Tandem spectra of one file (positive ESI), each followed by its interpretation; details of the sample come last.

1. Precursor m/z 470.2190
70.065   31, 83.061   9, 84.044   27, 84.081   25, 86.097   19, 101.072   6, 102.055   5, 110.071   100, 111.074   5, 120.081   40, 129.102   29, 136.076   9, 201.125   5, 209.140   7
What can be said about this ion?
Low-mass fragments fit 136.076 C8H10NO+, 129.102 C6H13N2O+, 120.081 C8H10N+, 110.071 C5H8N3+, 102.055 C4H8NO2+, 101.072 C4H9N2O+, 86.097 C5H12N+, 84.081 C5H10N+, 84.044 C4H6NO+, 83.061 C4H7N2+, 70.065 C4H8N+. Commonly read as 120.081 (phenylalanine immonium), 110.071 (histidine immonium), 86.097 (leucine or isoleucine immonium), though other structures fit. The spectrum may be mixed. RT = 6.2 min Collision energy 32.

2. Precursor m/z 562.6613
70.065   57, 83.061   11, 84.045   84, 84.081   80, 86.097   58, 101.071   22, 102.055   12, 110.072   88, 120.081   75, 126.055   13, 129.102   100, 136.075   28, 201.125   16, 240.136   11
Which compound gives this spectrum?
Low-mass fragments fit 136.075 C8H10NO+, 129.102 C6H13N2O+, 126.055 C6H8NO2+, 120.081 C8H10N+, 110.072 C5H8N3+, 102.055 C4H8NO2+, 101.071 C4H9N2O+, 86.097 C5H12N+, 84.081 C5H10N+, 84.045 C4H6NO+, 83.061 C4H7N2+, 70.065 C4H8N+. Commonly read as 136.075 (tyrosine immonium), 120.081 (phenylalanine immonium), 110.072 (histidine immonium), though other structures fit. RT = 6.2 min Collision energy 32.

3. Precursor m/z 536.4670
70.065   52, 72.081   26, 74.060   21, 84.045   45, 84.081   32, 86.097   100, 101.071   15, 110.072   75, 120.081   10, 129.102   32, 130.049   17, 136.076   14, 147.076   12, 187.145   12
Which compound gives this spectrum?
Low-mass fragments fit 136.076 C8H10NO+, 130.049 C5H8NO3+, 129.102 C6H13N2O+, 120.081 C8H10N+, 110.072 C5H8N3+, 101.071 C4H9N2O+, 86.097 C5H12N+, 84.081 C5H10N+, 84.045 C4H6NO+, 74.060 C3H8NO+, 72.081 C4H10N+, 70.065 C4H8N+. Commonly read as 110.072 (histidine immonium), 86.097 (leucine or isoleucine immonium), 84.081 (lysine or pipecolate immonium), though other structures fit. The spectrum may be mixed. RT = 6.2 min Collision energy 32.

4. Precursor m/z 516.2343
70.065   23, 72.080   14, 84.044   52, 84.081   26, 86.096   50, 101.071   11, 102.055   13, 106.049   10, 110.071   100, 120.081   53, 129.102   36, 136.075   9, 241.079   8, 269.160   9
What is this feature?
Ranked ion formulas (unconfirmed): C26H34N3O8+ (82% of fragment height). Top candidate: [M+H]+ of C26H33N3O8. Assuming C26H34N3O8+: peaks explained: 269.160 C11H25O7+, 136.075 C8H10NO+, 129.102 C6H13N2O+, 120.081 C8H10N+, 110.071 C5H8N3+, 106.049 C3H8NO3+, 102.055 C4H8NO2+, 101.071 C4H9N2O+, 86.096 C5H12N+, 84.081 C5H10N+, 84.044 C4H6NO+, 72.080 C4H10N+, 70.065 C4H8N+. RT = 6.2 min Collision energy 32.

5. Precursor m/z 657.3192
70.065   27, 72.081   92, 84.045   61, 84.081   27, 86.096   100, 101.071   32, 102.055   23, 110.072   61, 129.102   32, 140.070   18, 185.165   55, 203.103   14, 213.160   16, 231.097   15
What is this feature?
Low-mass fragments fit 129.102 C6H13N2O+, 110.072 C5H8N3+, 102.055 C4H8NO2+, 101.071 C4H9N2O+, 86.096 C5H12N+, 84.081 C5H10N+, 84.045 C4H6NO+, 72.081 C4H10N+, 70.065 C4H8N+. Commonly read as 110.072 (histidine immonium), 86.096 (leucine or isoleucine immonium), 84.081 (lysine or pipecolate immonium), though other structures fit. The spectrum may be mixed. RT = 6.2 min Collision energy 32.

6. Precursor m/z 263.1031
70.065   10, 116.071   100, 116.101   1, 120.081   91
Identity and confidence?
Best ion formula, uncertain: C13H15N2O4+. Likely class: Carboxylic acids and derivatives. Confidence 0.68. The spectrum may be mixed. RT = 6.2 min Collision energy 32.
Assigned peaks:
- m/z 70.065 C4H8N+
- m/z 116.071 C5H10NO2+
- m/z 120.081 C8H10N+
Candidates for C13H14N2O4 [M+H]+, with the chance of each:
- O=C(O)CC1NC(=O)C(Cc2ccccc2)NC1=O 0.07
- 6-amino-3-benzyl-1,4-oxazocane-2,5,8-trione, NC1CC(=O)OC(=O)C(Cc2ccccc2)NC1=O 0.04
- not listed 0.89

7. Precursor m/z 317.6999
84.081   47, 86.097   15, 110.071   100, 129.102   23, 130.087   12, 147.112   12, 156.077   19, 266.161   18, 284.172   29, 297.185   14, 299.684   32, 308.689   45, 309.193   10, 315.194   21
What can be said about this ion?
Low-mass fragments fit 110.071 C5H8N3+, 86.097 C5H12N+, 84.081 C5H10N+. Commonly read as 110.071 (histidine immonium), 84.081 (lysine or pipecolate immonium), though other structures fit. The spectrum may be mixed. RT = 6.2 min Collision energy 32.

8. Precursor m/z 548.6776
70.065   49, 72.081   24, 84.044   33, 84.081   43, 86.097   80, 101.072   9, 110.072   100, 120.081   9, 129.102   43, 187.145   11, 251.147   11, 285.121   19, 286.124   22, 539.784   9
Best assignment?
Low-mass fragments fit 129.102 C6H13N2O+, 120.081 C8H10N+, 110.072 C5H8N3+, 101.072 C4H9N2O+, 86.097 C5H12N+, 84.081 C5H10N+, 84.044 C4H6NO+, 72.081 C4H10N+, 70.065 C4H8N+. Commonly read as 110.072 (histidine immonium), 86.097 (leucine or isoleucine immonium), 84.081 (lysine or pipecolate immonium), though other structures fit. RT = 6.2 min Collision energy 32.

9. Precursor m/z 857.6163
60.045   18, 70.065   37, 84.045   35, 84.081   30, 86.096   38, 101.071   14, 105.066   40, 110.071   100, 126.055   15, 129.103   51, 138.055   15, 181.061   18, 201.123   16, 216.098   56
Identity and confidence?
Low-mass fragments fit 138.055 C7H8NO2+, 126.055 C6H8NO2+, 110.071 C5H8N3+, 105.066 C3H9N2O2+, 101.071 C4H9N2O+, 86.096 C5H12N+, 84.081 C5H10N+, 84.045 C4H6NO+, 70.065 C4H8N+, 60.045 C2H6NO+. Commonly read as 110.071 (histidine immonium), 86.096 (leucine or isoleucine immonium), 84.081 (lysine or pipecolate immonium), though other structures fit. RT = 6.2 min Collision energy 32.

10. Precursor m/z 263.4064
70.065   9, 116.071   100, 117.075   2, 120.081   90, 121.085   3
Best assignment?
No confident match or formula. The spectrum may be mixed. RT = 6.3 min Collision energy 32.

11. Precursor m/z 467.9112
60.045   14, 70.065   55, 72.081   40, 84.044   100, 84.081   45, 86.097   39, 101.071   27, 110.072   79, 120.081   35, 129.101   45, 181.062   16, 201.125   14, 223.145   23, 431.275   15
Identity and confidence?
Low-mass fragments fit 120.081 C8H10N+, 110.072 C5H8N3+, 101.071 C4H9N2O+, 86.097 C5H12N+, 84.081 C5H10N+, 84.044 C4H6NO+, 72.081 C4H10N+, 70.065 C4H8N+, 60.045 C2H6NO+. Commonly read as 120.081 (phenylalanine immonium), 110.072 (histidine immonium), 86.097 (leucine or isoleucine immonium), though other structures fit. The spectrum may be mixed. RT = 6.3 min Collision energy 32.

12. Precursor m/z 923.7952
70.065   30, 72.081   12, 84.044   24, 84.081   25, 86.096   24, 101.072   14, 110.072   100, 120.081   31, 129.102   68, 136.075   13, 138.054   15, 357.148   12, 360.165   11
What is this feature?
Low-mass fragments fit 129.102 C6H13N2O+, 120.081 C8H10N+, 110.072 C5H8N3+, 86.096 C5H12N+, 84.081 C5H10N+, 84.044 C4H6NO+, 72.081 C4H10N+, 70.065 C4H8N+. Commonly read as 120.081 (phenylalanine immonium), 110.072 (histidine immonium), 86.096 (leucine or isoleucine immonium), though other structures fit. RT = 6.3 min Collision energy 32.

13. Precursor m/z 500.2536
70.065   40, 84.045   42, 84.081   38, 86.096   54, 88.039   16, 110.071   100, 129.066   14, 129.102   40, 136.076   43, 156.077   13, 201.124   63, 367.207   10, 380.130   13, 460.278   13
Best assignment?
Low-mass fragments fit 136.076 C8H10NO+, 129.102 C6H13N2O+, 129.066 C5H9N2O2+, 110.071 C5H8N3+, 88.039 C3H6NO2+, 86.096 C5H12N+, 84.081 C5H10N+, 84.045 C4H6NO+, 70.065 C4H8N+. Commonly read as 136.076 (tyrosine immonium), 110.071 (histidine immonium), 86.096 (leucine or isoleucine immonium), though other structures fit. The spectrum may be mixed. RT = 6.3 min Collision energy 32.

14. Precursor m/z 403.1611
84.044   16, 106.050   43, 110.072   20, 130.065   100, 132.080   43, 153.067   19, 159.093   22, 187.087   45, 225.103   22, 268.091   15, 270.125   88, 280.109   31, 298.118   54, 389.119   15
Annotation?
Best ion formula, uncertain: C19H23N4O6+. Confidence 0.84. RT = 6.3 min Collision energy 32.
Assigned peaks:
- m/z 84.044 C4H6NO+
- m/z 106.050 C3H8NO3+
- m/z 110.072 C5H8N3+
- m/z 130.065 C9H8N+
- m/z 132.080 C9H10N+
- m/z 159.093 C10H11N2+
- m/z 187.087 C11H11N2O+
- m/z 225.103 C14H13N2O+
- m/z 270.125 C15H16N3O2+
- m/z 280.109 C16H14N3O2+
- m/z 298.118 C16H16N3O3+

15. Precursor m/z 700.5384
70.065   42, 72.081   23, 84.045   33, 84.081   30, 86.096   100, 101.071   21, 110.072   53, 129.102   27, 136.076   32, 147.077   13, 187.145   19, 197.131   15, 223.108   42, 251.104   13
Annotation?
Low-mass fragments fit 136.076 C8H10NO+, 129.102 C6H13N2O+, 110.072 C5H8N3+, 101.071 C4H9N2O+, 86.096 C5H12N+, 84.081 C5H10N+, 84.045 C4H6NO+, 72.081 C4H10N+, 70.065 C4H8N+. Commonly read as 136.076 (tyrosine immonium), 110.072 (histidine immonium), 86.096 (leucine or isoleucine immonium), though other structures fit. The spectrum may be mixed. RT = 6.3 min Collision energy 32.

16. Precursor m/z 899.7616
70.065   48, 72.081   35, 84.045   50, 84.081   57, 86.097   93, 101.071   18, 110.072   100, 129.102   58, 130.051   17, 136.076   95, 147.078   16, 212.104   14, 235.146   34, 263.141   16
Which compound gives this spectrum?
Low-mass fragments fit 136.076 C8H10NO+, 130.051 C5H8NO3+, 129.102 C6H13N2O+, 110.072 C5H8N3+, 101.071 C4H9N2O+, 86.097 C5H12N+, 84.081 C5H10N+, 84.045 C4H6NO+, 72.081 C4H10N+, 70.065 C4H8N+. Commonly read as 136.076 (tyrosine immonium), 110.072 (histidine immonium), 86.097 (leucine or isoleucine immonium), though other structures fit. RT = 6.3 min Collision energy 32.

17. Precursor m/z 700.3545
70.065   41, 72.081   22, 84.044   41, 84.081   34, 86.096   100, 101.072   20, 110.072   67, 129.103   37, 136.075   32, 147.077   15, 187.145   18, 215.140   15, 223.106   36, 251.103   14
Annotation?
Low-mass fragments fit 147.077 C5H11N2O3+, 136.075 C8H10NO+, 129.103 C6H13N2O+, 110.072 C5H8N3+, 101.072 C4H9N2O+, 86.096 C5H12N+, 84.081 C5H10N+, 84.044 C4H6NO+, 72.081 C4H10N+, 70.065 C4H8N+. Commonly read as 136.075 (tyrosine immonium), 110.072 (histidine immonium), 86.096 (leucine or isoleucine immonium), though other structures fit. The spectrum may be mixed. RT = 6.3 min Collision energy 32.

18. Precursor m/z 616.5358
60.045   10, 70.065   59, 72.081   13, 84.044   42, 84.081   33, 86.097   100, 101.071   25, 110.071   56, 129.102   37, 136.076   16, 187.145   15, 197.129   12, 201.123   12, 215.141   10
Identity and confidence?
Low-mass fragments fit 136.076 C8H10NO+, 129.102 C6H13N2O+, 110.071 C5H8N3+, 101.071 C4H9N2O+, 86.097 C5H12N+, 84.081 C5H10N+, 84.044 C4H6NO+, 72.081 C4H10N+, 70.065 C4H8N+, 60.045 C2H6NO+. Commonly read as 136.076 (tyrosine immonium), 110.071 (histidine immonium), 86.097 (leucine or isoleucine immonium), though other structures fit. The spectrum may be mixed. RT = 6.3 min Collision energy 32.

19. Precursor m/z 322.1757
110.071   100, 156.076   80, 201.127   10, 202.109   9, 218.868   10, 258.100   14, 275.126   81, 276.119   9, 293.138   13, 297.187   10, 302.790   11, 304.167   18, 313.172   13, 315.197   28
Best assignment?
C16H24N3O4+; most likely C16H23N3O4 as [M+H]+. No structure assigned. Confidence 0.82. RT = 6.3 min Collision energy 32.
Assigned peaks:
- m/z 110.071 C5H8N3+
- m/z 156.076 C6H10N3O2+
- m/z 201.127 C14H17O+
- m/z 258.100 C14H14N2O3+•
- m/z 275.126 C14H17N3O3+•
- m/z 293.138 C14H19N3O4+•
- m/z 304.167 C16H22N3O3+ (H2O lost)

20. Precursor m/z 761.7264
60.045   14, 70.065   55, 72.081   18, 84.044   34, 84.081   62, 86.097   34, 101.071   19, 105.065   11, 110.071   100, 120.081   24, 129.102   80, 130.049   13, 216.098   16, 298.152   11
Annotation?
Low-mass fragments fit 130.049 C5H8NO3+, 129.102 C6H13N2O+, 120.081 C8H10N+, 110.071 C5H8N3+, 101.071 C4H9N2O+, 86.097 C5H12N+, 84.081 C5H10N+, 84.044 C4H6NO+, 72.081 C4H10N+, 70.065 C4H8N+, 60.045 C2H6NO+. Commonly read as 120.081 (phenylalanine immonium), 110.071 (histidine immonium), 86.097 (leucine or isoleucine immonium), though other structures fit. RT = 6.3 min Collision energy 32.

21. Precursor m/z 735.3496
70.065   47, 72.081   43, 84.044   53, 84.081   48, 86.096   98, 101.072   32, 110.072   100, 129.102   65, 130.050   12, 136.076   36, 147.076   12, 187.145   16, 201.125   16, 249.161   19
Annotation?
Low-mass fragments fit 136.076 C8H10NO+, 130.050 C5H8NO3+, 129.102 C6H13N2O+, 110.072 C5H8N3+, 101.072 C4H9N2O+, 86.096 C5H12N+, 84.081 C5H10N+, 84.044 C4H6NO+, 72.081 C4H10N+, 70.065 C4H8N+. Commonly read as 136.076 (tyrosine immonium), 110.072 (histidine immonium), 86.096 (leucine or isoleucine immonium), though other structures fit. The spectrum may be mixed. RT = 6.4 min Collision energy 32.

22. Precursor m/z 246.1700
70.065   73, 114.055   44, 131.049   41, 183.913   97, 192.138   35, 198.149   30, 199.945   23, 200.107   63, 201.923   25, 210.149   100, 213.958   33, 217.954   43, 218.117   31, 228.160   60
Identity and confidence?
Best ion formula, uncertain: C12H24NO4+. Confidence 0.88. The spectrum may be mixed. RT = 6.4 min Collision energy 32.
Assigned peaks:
- m/z 70.065 C4H8N+
- m/z 114.055 C5H8NO2+
- m/z 131.049 C9H7O+
- m/z 192.138 C12H18NO+ (3 H2O lost)
- m/z 198.149 C11H20NO2+ (CH4O2 lost)
- m/z 210.149 C12H20NO2+ (2 H2O lost)
- m/z 228.160 C12H22NO3+ (H2O lost)

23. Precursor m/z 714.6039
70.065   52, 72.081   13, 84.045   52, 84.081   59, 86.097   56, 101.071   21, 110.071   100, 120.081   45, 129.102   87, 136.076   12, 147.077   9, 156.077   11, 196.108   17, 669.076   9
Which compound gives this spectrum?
Low-mass fragments fit 156.077 C6H10N3O2+, 147.077 C5H11N2O3+, 136.076 C8H10NO+, 129.102 C6H13N2O+, 120.081 C8H10N+, 110.071 C5H8N3+, 101.071 C4H9N2O+, 86.097 C5H12N+, 84.081 C5H10N+, 84.045 C4H6NO+, 72.081 C4H10N+, 70.065 C4H8N+. Commonly read as 120.081 (phenylalanine immonium), 110.071 (histidine immonium), 86.097 (leucine or isoleucine immonium), though other structures fit. The spectrum may be mixed. RT = 6.4 min Collision energy 32.

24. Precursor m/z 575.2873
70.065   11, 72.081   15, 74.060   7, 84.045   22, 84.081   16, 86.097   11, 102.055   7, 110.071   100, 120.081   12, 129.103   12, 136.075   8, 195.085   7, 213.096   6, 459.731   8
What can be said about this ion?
Low-mass fragments fit 129.103 C6H13N2O+, 120.081 C8H10N+, 110.071 C5H8N3+, 102.055 C4H8NO2+, 86.097 C5H12N+, 84.081 C5H10N+, 84.045 C4H6NO+, 74.060 C3H8NO+, 72.081 C4H10N+, 70.065 C4H8N+. Commonly read as 110.071 (histidine immonium), 84.081 (lysine or pipecolate immonium), 84.045 (glutamate or glutamine fragment), though other structures fit. RT = 6.4 min Collision energy 32.

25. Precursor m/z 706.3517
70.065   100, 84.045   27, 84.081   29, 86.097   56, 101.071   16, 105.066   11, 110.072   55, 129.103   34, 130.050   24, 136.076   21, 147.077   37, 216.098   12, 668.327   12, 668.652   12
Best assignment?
Ranked ion formulas (unconfirmed): C40H45FN7O4+ (89% of fragment height). Top candidate: [M+H]+ of C40H44FN7O4. Assuming C40H45FN7O4+: peaks explained: 216.098 C8H14N3O4+, 147.077 C5H11N2O3+, 136.076 C8H10NO+, 130.050 C5H8NO3+, 129.103 C6H13N2O+, 105.066 C3H9N2O2+, 101.071 C4H9N2O+, 86.097 C5H12N+, 84.081 C5H10N+, 84.045 C4H6NO+, 70.065 C4H8N+. The spectrum may be mixed. RT = 6.4 min Collision energy 32.

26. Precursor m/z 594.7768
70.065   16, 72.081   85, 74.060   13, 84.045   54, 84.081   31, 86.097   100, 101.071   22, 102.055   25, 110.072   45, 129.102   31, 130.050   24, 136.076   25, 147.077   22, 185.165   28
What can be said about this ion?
Low-mass fragments fit 147.077 C5H11N2O3+, 136.076 C8H10NO+, 130.050 C5H8NO3+, 129.102 C6H13N2O+, 110.072 C5H8N3+, 102.055 C4H8NO2+, 101.071 C4H9N2O+, 86.097 C5H12N+, 84.081 C5H10N+, 84.045 C4H6NO+, 74.060 C3H8NO+, 72.081 C4H10N+, 70.065 C4H8N+. Commonly read as 136.076 (tyrosine immonium), 110.072 (histidine immonium), 86.097 (leucine or isoleucine immonium), though other structures fit. The spectrum may be mixed. RT = 6.4 min Collision energy 32.

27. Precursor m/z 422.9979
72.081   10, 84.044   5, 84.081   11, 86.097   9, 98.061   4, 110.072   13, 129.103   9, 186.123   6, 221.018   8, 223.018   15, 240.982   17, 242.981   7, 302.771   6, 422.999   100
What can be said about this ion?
Low-mass fragments fit 129.103 C6H13N2O+, 86.097 C5H12N+, 84.081 C5H10N+, 84.044 C4H6NO+, 72.081 C4H10N+. Commonly read as 86.097 (leucine or isoleucine immonium), 84.081 (lysine or pipecolate immonium), 84.044 (glutamate or glutamine fragment), though other structures fit. RT = 6.4 min Collision energy 32.

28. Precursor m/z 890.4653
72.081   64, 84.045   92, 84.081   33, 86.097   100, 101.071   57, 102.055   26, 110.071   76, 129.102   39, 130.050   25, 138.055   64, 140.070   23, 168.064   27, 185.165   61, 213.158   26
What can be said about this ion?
Low-mass fragments fit 138.055 C7H8NO2+, 130.050 C5H8NO3+, 110.071 C5H8N3+, 102.055 C4H8NO2+, 101.071 C4H9N2O+, 86.097 C5H12N+, 84.081 C5H10N+, 84.045 C4H6NO+, 72.081 C4H10N+. Commonly read as 110.071 (histidine immonium), 86.097 (leucine or isoleucine immonium), 84.081 (lysine or pipecolate immonium), though other structures fit. RT = 6.4 min Collision energy 32.

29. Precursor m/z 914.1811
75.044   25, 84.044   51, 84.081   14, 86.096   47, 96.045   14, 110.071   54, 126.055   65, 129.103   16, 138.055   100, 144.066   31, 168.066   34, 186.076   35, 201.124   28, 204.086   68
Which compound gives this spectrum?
Low-mass fragments fit 168.066 C8H10NO3+, 144.066 C6H10NO3+, 138.055 C7H8NO2+, 129.103 C6H13N2O+, 126.055 C6H8NO2+, 110.071 C5H8N3+, 96.045 C5H6NO+, 86.096 C5H12N+, 84.081 C5H10N+, 84.044 C4H6NO+, 75.044 C3H7O2+. Commonly read as 110.071 (histidine immonium), 86.096 (leucine or isoleucine immonium), 84.044 (glutamate or glutamine fragment), though other structures fit. RT = 6.4 min Collision energy 32.

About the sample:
Organism or sample type: Homo sapiens
Acquired on: Thermo Q Exactive HF-X Orbitrap
Run details: material: seminal plasma; clinical group: low semen quality; birth outcome: Live birth; chromatography: Reversed phase; Acquity UPLC HSS T3 C18 (100 x 2.1mm, 1.8um); seminal quality: LSQ
Dataset: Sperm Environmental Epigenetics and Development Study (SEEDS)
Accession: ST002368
